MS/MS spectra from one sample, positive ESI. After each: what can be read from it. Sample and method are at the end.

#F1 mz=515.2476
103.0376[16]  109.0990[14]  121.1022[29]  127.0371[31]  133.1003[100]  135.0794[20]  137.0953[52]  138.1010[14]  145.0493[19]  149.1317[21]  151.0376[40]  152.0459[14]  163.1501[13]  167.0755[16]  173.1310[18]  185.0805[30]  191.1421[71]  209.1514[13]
Precursor loses C12H20O10 to 191.1421. Fragments with one fitting formula: 121.1022 C9H13+. RT 3.3 min.

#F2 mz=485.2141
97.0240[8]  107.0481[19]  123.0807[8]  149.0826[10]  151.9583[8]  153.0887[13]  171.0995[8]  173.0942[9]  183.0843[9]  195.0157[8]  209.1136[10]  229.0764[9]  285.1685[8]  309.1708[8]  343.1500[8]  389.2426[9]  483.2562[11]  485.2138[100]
Best ion formula, uncertain: C25H34NaO8+. RT 3.7 min.

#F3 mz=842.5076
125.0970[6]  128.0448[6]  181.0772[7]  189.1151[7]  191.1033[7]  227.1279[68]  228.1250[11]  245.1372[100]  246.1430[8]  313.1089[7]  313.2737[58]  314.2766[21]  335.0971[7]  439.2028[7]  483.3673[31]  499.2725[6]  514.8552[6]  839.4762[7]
Fragments with one fitting formula: 125.0970 C8H13O+. RT 6.3 min.

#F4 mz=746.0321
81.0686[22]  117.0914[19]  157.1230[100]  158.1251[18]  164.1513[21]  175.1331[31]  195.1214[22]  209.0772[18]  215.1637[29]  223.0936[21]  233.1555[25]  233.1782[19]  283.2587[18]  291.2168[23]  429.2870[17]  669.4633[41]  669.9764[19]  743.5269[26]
Fragments with one fitting formula: 157.1230 C9H17O2+, 117.0914 C6H13O2+. RT 8.8 min.

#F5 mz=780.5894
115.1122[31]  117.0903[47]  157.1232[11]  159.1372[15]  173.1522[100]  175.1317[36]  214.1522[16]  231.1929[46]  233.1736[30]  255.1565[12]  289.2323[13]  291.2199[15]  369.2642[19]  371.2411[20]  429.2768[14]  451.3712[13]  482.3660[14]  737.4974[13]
Fragments with one fitting formula: 157.1232 C9H17O2+, 115.1122 C7H15O+. RT 9.4 min.

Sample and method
Organism or sample type: Homo sapiens
Mass spectrometer: maXis
This injection: clinical group: transplant recipients, chronic illness; method: reverse phase C18, ESI positive, maXis Impact HD; treatment: immunosuppressant therapy after organ transplant; material: face skin swab; time: lab visit; extract: methanol 100%; side: Left
Data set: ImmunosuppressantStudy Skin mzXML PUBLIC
